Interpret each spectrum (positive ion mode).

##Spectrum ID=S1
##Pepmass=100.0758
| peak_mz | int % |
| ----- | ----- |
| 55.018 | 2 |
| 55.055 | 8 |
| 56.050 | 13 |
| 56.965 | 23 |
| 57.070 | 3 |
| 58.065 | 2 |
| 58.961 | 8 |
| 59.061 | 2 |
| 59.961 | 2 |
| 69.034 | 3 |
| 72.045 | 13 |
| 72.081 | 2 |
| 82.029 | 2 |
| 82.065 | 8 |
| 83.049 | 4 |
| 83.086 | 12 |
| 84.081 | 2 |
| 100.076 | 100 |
Composition C5H10NO+; not identified further. Retention time: 18.5 min. Energy setting: 53.
Peaks: 55.018 C3H3O+ (loss of C2H7N); 55.055 C4H7+ (loss of CH3NO); 56.050 C3H6N+ (loss of C2H4O); 57.070 C4H9+ (loss of HNCO); 58.065 C3H8N+ (loss of C2H2O); 69.034 C4H5O+ (loss of CH5N); 72.045 C3H6NO+ (loss of C2H4); 72.081 C4H10N+ (loss of CO); 82.065 C5H8N+ (loss of H2O); 83.049 C5H7O+ (loss of NH3); 100.076 C5H10NO+ (precursor)

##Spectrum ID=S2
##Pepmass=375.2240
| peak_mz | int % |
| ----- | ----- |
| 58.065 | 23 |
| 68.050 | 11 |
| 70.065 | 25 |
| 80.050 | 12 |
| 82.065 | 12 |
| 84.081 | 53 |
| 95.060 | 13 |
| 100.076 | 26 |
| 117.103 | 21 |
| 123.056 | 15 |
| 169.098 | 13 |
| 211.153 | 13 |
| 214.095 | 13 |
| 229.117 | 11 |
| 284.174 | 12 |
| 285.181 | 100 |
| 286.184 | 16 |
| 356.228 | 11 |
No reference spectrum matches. Ranked ion formulas (unconfirmed): C16H31N4O6+ (score 0.09, explains 80%). Fragments with one fitting formula: 169.098 C8H13N2O2+, 123.056 C6H7N2O+, 117.103 C5H13N2O+, 100.076 C5H10NO+, 95.060 C5H7N2+, 84.081 C5H10N+, 82.065 C5H8N+, 80.050 C5H6N+, 70.065 C4H8N+, 68.050 C4H6N+, 58.065 C3H8N+. Possible markers: 84.081 (lysine or pipecolate immonium), 70.065 (proline immonium). The spectrum may be mixed. Retention time: 18.5 min. Energy setting: 53.

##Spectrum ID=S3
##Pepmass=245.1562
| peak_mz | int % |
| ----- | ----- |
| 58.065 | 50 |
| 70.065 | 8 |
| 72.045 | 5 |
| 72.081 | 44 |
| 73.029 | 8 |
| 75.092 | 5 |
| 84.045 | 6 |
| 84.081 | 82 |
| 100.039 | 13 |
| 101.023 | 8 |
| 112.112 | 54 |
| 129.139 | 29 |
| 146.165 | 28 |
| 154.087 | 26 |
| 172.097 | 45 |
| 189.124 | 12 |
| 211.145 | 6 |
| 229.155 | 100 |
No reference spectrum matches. No confident formula. Fragments with one fitting formula: 73.029 C3H5O2+. Retention time: 18.5 min. Energy setting: 53.

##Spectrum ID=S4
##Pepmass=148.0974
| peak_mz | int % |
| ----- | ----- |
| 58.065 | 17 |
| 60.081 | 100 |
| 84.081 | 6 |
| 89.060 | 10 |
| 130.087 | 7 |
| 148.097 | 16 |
Tentative composition C6H14NO3+. The spectrum may be mixed. Retention time: 18.5 min. Energy setting: 53.
Peaks: 58.065 C3H8N+ (loss of C3H6O3); 60.081 C3H10N+ (loss of C3H4O3); 84.081 C5H10N+ (loss of CH2O2 + H2O); 89.060 C4H9O2+ (loss of C2H5NO); 130.087 C6H12NO2+ (loss of H2O); 148.097 C6H14NO3+ (precursor)

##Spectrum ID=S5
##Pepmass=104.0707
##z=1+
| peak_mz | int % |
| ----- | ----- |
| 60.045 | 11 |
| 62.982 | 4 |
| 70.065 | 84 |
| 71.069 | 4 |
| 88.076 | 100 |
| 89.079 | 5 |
C4H10NO2+; most likely C4H9NO2 as [M+H]+. No structure assigned. Retention time: 18.5 min. Energy setting: 53.

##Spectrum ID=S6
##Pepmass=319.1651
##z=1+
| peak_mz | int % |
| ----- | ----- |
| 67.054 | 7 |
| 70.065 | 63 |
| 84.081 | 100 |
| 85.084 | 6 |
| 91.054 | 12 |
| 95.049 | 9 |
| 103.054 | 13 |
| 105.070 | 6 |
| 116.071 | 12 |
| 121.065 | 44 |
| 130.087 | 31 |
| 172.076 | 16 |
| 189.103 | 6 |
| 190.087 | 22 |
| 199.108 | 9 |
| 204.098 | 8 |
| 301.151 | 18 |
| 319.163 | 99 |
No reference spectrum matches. Ranked ion formulas (unconfirmed): C17H23N2O4+ (score 0.86, explains 85%). If right, neutral C17H22N2O4, [M+H]+. Assuming C17H23N2O4+: peaks explained: 199.108 C9H15N2O3+, 190.087 C11H12NO2+, 189.103 C11H13N2O+, 172.076 C11H10NO+, 130.087 C6H12NO2+, 121.065 C8H9O+, 116.071 C5H10NO2+, 105.070 C8H9+, 103.054 C8H7+, 95.049 C6H7O+, 91.054 C7H7+, 84.081 C5H10N+, 70.065 C4H8N+, 67.054 C5H7+. Retention time: 18.5 min. Energy setting: 53.

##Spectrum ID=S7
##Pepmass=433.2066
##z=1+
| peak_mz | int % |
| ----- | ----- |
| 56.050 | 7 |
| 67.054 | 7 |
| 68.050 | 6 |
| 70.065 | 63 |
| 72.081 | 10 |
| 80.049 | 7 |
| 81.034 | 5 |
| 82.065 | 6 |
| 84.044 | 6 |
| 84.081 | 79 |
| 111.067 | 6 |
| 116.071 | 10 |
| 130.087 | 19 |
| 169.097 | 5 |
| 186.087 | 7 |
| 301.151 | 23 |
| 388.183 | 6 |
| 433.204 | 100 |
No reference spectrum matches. Ranked ion formulas (unconfirmed): C19H30N4NaO6+ (score 0.39, explains 93%). Fragments with one fitting formula: 130.087 C6H12NO2+, 116.071 C5H10NO2+, 111.067 C4H7N4+, 84.081 C5H10N+, 84.044 C4H6NO+, 82.065 C5H8N+, 81.034 C5H5O+, 80.049 C5H6N+, 72.081 C4H10N+, 70.065 C4H8N+, 68.050 C4H6N+, 67.054 C5H7+, 56.050 C3H6N+. Possible markers: 84.081 (lysine or pipecolate immonium), 70.065 (proline immonium). Retention time: 18.5 min. Energy setting: 53.

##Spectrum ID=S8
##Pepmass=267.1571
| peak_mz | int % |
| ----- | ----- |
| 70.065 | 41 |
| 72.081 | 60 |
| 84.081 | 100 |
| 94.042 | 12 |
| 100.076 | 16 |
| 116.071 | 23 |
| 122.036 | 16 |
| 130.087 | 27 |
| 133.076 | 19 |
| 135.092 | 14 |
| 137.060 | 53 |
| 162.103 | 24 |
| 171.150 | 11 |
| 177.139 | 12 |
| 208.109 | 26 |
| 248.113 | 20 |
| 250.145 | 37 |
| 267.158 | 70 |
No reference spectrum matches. Ranked ion formulas (unconfirmed): C11H19N6O2+ (score 0.25, explains 82%). Fragments with one fitting formula: 171.150 C9H19N2O+, 162.103 C9H12N3+, 135.092 C8H11N2+, 133.076 C8H9N2+, 130.087 C6H12NO2+, 116.071 C5H10NO2+, 100.076 C5H10NO+, 84.081 C5H10N+, 72.081 C4H10N+, 70.065 C4H8N+. Possible markers: 84.081 (lysine or pipecolate immonium), 70.065 (proline immonium). The spectrum may be mixed. Retention time: 18.5 min. Energy setting: 53.

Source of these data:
Organism listed for the study: Mus musculus
MS platform: Thermo Q Exactive Orbitrap
Preparation in this study: Stool homogenized in 50% acetonitrile, extracted with cold methanol containing labelled internal standards; 10 uL injected on HILIC (ZIC-pHILIC) LC-MS, Q Exactive Orbitrap, full scan with polarity switching, 85-1275 m/z; IDEOM processing.
Study design: Germ-free NOD mice were colonized with stool microbiota from human trial participants who did or did not respond to short-chain fatty acid biotherapy. Stool metabolomes of the pups were compared between mice receiving responder and non-responder microbiota.
This injection: material: Feces; chromatography: HILIC; Merck SeQuant ZIC-pHILIC (150 x 2.1mm,5um)
Project: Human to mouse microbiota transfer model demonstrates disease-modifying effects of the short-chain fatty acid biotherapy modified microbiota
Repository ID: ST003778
